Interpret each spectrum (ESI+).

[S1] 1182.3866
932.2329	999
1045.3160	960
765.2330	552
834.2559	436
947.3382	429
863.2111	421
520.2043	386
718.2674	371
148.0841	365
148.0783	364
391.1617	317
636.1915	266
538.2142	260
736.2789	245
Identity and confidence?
Unknown. RT = 11.6 min

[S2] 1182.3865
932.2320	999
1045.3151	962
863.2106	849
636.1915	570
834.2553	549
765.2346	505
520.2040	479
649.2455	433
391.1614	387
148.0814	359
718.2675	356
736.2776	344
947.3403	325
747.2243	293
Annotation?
Unassigned. RT = 11.6 min

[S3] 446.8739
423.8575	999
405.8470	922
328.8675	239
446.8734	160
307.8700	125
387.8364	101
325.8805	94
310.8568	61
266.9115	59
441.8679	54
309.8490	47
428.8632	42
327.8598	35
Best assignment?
Reads as inorganic or metal-containing ion. Confidence 0.80. RT = 11.6 min

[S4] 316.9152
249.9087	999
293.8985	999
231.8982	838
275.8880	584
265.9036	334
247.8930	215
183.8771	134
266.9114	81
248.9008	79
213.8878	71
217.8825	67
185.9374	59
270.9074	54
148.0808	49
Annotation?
Reads as inorganic or metal-containing ion. Confidence 0.80. RT = 11.6 min

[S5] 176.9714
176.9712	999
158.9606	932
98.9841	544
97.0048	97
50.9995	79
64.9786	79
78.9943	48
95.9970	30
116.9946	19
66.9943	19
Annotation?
Tentatively Medronic acid, O=P(O)(O)CP(=O)(O)O (CH6O6P2, [M+H]+). Likely class: Organic phosphonic acids and derivatives. Confidence 0.65. RT = 11.6 min.
Structure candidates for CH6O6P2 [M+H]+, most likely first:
  Medronic acid, O=P(O)(O)CP(=O)(O)O (65%)
  something else (35%)
Assigned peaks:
  97.0048 = CH6O3P+
  158.9606 = CH5O5P2+
  176.9712 = precursor

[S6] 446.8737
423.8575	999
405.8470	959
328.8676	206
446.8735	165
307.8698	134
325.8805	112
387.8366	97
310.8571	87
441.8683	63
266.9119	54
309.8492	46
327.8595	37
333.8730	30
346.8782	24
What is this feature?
Reads as inorganic or metal-containing ion. Confidence 0.80. RT = 11.6 min

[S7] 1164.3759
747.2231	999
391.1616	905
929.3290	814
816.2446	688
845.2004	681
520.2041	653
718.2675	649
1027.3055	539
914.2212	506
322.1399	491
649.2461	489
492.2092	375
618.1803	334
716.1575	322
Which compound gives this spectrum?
Not annotated. RT = 11.6 min

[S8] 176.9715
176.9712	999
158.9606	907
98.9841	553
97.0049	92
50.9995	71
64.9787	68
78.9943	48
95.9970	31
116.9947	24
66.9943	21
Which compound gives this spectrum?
Tentatively Medronic acid, O=P(O)(O)CP(=O)(O)O (CH6O6P2, [M+H]+). Likely class: Organic phosphonic acids and derivatives. Confidence 0.65. RT = 11.6 min.
Structure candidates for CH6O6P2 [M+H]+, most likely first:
  Medronic acid, O=P(O)(O)CP(=O)(O)O (65%)
  something else (35%)
Assigned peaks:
  97.0049 = CH6O3P+
  158.9606 = CH5O5P2+
  176.9712 = precursor

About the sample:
Sample origin: Escherichia coli
Acquired on: Orbitrap Fusion Lumos
Preparation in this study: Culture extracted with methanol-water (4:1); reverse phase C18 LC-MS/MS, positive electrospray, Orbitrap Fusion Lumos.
Study design: Escherichia coli BL21(DE3) expressing a Bifidobacterium bile salt hydrolase is grown overnight with bile acids. Two sets were tested: unconjugated cholic and deoxycholic acid (CD) and conjugated taurocholic and glycocholic acid (TG). Untreated cultures and medium-only controls are included.
Treatment: taurocholic acid and glycocholic acid
Bile acid set: conjugated (TG)
Extract: methanol-water (4:1)
Strain: BL21(DE3)
Method: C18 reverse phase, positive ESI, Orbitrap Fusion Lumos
Material: bacterial culture
Genotype: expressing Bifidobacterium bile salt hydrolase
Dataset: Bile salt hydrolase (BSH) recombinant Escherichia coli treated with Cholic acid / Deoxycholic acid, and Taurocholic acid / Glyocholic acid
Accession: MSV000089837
